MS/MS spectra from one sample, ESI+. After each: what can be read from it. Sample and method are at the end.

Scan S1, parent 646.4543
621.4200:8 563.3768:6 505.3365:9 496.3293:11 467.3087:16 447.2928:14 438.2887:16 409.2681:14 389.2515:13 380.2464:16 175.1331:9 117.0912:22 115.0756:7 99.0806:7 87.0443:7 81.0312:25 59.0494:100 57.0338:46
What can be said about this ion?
Small ions: 117.0912 C6H13O2+, 115.0756 C6H11O2+, 99.0806 C6H11O+, 87.0443 C4H7O2+, 59.0494 C3H7O+, 57.0338 C3H5O+. No formula scored well. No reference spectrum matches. It comes off at 22.4 min.

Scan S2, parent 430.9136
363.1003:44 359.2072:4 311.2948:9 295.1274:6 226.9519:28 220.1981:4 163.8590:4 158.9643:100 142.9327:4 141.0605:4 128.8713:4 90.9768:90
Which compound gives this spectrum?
Likely salt cluster ion: C6H6O12Na7+. Confidence 0.84. It comes off at 22.5 min.

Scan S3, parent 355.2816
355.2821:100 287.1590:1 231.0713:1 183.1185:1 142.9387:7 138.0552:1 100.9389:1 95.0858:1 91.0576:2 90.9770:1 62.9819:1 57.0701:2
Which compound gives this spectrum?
Small ions: 138.0552 C7H8NO2+, 95.0858 C7H11+, 57.0701 C4H9+. No formula scored well. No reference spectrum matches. It comes off at 22.5 min.

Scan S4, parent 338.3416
338.3419:78[precursor] 321.3156:30[C22H41O+ loss of NH3] 303.3049:42[C22H39+ loss of H2O + NH3] 149.1327:39[C11H17+ loss of C11H27NO] 135.1170:49[C10H15+] 121.1014:40[C9H13+] 114.0916:38[C6H12NO+] 111.1171:50[C8H15+] 109.1014:42[C8H13+] 100.0759:33[C5H10NO+] 97.1014:100[C7H13+] 95.0857:59[C7H11+] 85.1014:30[C6H13+] 83.0857:88[C6H11+] 81.0700:46[C6H9+] 71.0857:50[C5H11+] 69.0701:68[C5H9+] 57.0702:68[C4H9+]
Which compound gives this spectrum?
C22H44NO+; most likely C22H43NO as [M+H]+. No structure assigned. Confidence 0.95. It comes off at 22.5 min.

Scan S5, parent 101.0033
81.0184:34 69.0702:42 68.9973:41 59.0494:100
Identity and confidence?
Ion formula probably C2H6NaOS+. This ion alone may not settle the call. It comes off at 22.6 min.

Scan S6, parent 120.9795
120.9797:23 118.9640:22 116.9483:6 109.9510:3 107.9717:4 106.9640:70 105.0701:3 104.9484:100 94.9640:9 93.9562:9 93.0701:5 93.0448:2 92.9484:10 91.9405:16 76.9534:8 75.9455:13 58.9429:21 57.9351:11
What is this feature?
Reads as inorganic or metal-containing ion. Confidence 0.80. It comes off at 22.6 min.

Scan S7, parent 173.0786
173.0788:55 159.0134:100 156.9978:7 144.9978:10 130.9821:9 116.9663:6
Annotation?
Ion formula probably C6H14NaO4+. This ion alone may not settle the call. Some main peaks are unassigned, so the spectrum may be mixed. It comes off at 22.6 min.

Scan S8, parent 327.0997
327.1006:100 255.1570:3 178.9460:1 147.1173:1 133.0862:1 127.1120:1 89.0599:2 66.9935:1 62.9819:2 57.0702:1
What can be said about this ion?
Small ions: 147.1173 C11H15+, 133.0862 C6H13O3+, 127.1120 C8H15O+, 89.0599 C4H9O2+, 57.0702 C4H9+. No formula scored well. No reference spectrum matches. It comes off at 22.7 min.

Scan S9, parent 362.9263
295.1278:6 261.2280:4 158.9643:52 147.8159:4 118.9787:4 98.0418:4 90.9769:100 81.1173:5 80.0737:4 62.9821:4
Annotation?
Reads as inorganic or metal-containing ion. Confidence 0.65. It comes off at 22.7 min.

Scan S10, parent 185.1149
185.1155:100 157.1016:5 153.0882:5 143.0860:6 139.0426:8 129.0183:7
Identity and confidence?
Ion formula probably C8H18NaO3+. This scan alone may not settle the call. It comes off at 22.7 min.

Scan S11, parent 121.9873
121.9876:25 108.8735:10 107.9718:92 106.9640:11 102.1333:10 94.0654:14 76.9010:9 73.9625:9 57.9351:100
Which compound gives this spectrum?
Reads as inorganic or metal-containing ion. Confidence 0.80. It comes off at 22.7 min.

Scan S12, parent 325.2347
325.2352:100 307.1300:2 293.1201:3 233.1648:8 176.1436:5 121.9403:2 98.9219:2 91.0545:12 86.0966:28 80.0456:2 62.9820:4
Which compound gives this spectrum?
Small ions: 91.0545 C7H7+, 86.0966 C5H12N+. No formula scored well. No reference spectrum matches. It comes off at 22.7 min.

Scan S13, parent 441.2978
441.2970:100[precursor] 395.2486:2 373.1406:2 364.8573:2 315.1570:28[C17H24NaO4+ loss of C9H18] 305.1701:4 255.8581:1 211.1595:2 189.0160:4[C8H6NaO4+] 171.0058:7 125.0960:3[C8H13O+] 121.1012:3[C9H13+] 97.8989:2 95.0858:2[C7H11+] 90.9768:2 81.0701:2[C6H9+] 61.0686:2
What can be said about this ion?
[M+Na]+ of C26H42O4; a weak lead is Diisononyl phthalate, CC(C)CCCCCCOC(=O)c1ccccc1C(=O)OCCCCCCC(C)C or something close to it. Confidence 0.60. It comes off at 22.7 min.
Structure candidates for C26H42O4 [M+Na]+, most likely first: Diisononyl phthalate, CC(C)CCCCCCOC(=O)c1ccccc1C(=O)OCCCCCCC(C)C: 60%; Bis(3,5,5-trimethylhexyl) phthalate, CC(CCOC(=O)c1ccccc1C(=O)OCCC(C)CC(C)(C)C)CC(C)(C)C: 9%; Dinonyl phthalate, CCCCCCCCCOC(=O)c1ccccc1C(=O)OCCCCCCCCC: 5%; Di(2,6-dimethyl-4-heptyl) phthalate, CC(C)CC(CC(C)C)OC(=O)c1ccccc1C(=O)OC(CC(C)C)CC(C)C: 4%; other: 22%

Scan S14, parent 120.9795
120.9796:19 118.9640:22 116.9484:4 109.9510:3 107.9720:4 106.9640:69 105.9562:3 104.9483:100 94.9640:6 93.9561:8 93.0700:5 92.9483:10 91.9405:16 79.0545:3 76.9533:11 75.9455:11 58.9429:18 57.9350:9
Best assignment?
Reads as inorganic or metal-containing ion. Confidence 0.80. It comes off at 22.7 min.

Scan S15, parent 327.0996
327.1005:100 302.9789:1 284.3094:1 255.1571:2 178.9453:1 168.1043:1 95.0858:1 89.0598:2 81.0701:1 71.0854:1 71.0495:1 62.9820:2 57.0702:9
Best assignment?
Small ions: 95.0858 C7H11+, 89.0598 C4H9O2+, 81.0701 C6H9+, 71.0854 C5H11+, 71.0495 C4H7O+, 57.0702 C4H9+. No formula scored well. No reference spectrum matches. It comes off at 22.8 min.

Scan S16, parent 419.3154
351.1003:21 238.9843:10 221.0190:6 207.8738:10 195.1231:6 177.1120:5 151.0969:4 149.0237:35[C8H5O3+] 133.0861:33 107.0703:6[C4H11O3+] 89.0599:100 85.1014:46[C6H13+] 83.0858:5[C6H11+] 79.0763:4 71.0857:86[C5H11+] 57.0702:60[C4H9+] 54.9819:3
Annotation?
C26H43O4+; most likely C26H42O4 as [M+H]+. No structure assigned. Confidence 0.91. It comes off at 22.8 min.
Structure candidates for C26H42O4 [M+H]+, most likely first: Diisononyl phthalate, CC(C)CCCCCCOC(=O)c1ccccc1C(=O)OCCCCCCC(C)C: 30%; bis(2,3-dimethylheptan-2-yl) benzene-1,2-dicarboxylate, CCCCC(C)C(C)(C)OC(=O)c1ccccc1C(=O)OC(C)(C)C(C)CCCC: 5%; Bis(3,5,5-trimethylhexyl) phthalate, CC(CCOC(=O)c1ccccc1C(=O)OCCC(C)CC(C)(C)C)CC(C)(C)C: 4%; other: 61%

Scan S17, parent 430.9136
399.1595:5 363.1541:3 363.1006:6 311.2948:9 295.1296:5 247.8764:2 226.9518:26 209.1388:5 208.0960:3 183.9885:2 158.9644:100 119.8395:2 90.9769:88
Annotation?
Likely salt cluster ion: C6H6O12Na7+. Confidence 0.84. It comes off at 22.9 min.

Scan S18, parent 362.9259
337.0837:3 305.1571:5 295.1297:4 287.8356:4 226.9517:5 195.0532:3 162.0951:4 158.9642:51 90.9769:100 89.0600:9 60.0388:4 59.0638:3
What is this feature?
Likely salt cluster ion: C5H5O10Na6+. Confidence 0.94. It comes off at 22.9 min.

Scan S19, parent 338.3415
338.3420:100[precursor] 303.3047:25[C22H39+ loss of H2O + NH3] 256.2638:66[C16H34NO+ loss of C6H10] 149.1328:29[C11H17+ loss of C11H27NO] 135.1170:37[C10H15+] 121.1014:27[C9H13+] 114.0916:30[C6H12NO+] 111.1171:42[C8H15+] 109.1014:30[C8H13+] 100.0759:23[C5H10NO+] 97.1015:68[C7H13+] 95.0857:38[C7H11+] 85.1014:25[C6H13+] 83.0857:78[C6H11+] 81.0700:37[C6H9+] 71.0857:38[C5H11+] 69.0701:55[C5H9+] 57.0702:43[C4H9+]
Which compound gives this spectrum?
C22H44NO+; most likely C22H43NO as [M+H]+. No structure assigned. Confidence 0.76. It comes off at 22.9 min.

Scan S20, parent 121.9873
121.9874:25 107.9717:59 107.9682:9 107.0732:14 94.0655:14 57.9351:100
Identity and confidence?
Reads as inorganic or metal-containing ion. Confidence 0.80. It comes off at 22.9 min.

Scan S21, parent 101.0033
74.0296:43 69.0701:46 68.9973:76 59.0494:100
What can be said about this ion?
Ion formula probably C2H6NaOS+. This ion alone may not settle the call. It comes off at 22.9 min.

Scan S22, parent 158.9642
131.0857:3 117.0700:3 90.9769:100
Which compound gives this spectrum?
Reads as inorganic or metal-containing ion. Confidence 0.65. It comes off at 22.9 min.

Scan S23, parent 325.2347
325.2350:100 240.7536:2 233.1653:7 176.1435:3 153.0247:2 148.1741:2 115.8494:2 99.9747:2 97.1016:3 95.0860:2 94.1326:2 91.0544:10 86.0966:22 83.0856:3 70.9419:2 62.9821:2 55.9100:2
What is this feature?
Small ions: 97.1016 C7H13+, 95.0860 C7H11+, 91.0544 C7H7+, 86.0966 C5H12N+, 83.0856 C6H11+. No formula scored well. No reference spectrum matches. It comes off at 22.9 min.

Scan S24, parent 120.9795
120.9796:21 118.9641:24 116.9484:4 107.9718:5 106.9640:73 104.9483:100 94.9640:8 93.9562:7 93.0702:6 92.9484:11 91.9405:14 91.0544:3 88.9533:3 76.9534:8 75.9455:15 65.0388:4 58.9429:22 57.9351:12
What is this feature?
Reads as inorganic or metal-containing ion. Confidence 0.80. It comes off at 22.9 min.

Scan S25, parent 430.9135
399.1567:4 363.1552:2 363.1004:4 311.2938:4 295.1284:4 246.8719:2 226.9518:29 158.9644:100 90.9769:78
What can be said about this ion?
Likely salt cluster ion: C6H6O12Na7+. Confidence 0.84. It comes off at 23.0 min.

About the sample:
Mass spectrometer: Q Exactive HF
Study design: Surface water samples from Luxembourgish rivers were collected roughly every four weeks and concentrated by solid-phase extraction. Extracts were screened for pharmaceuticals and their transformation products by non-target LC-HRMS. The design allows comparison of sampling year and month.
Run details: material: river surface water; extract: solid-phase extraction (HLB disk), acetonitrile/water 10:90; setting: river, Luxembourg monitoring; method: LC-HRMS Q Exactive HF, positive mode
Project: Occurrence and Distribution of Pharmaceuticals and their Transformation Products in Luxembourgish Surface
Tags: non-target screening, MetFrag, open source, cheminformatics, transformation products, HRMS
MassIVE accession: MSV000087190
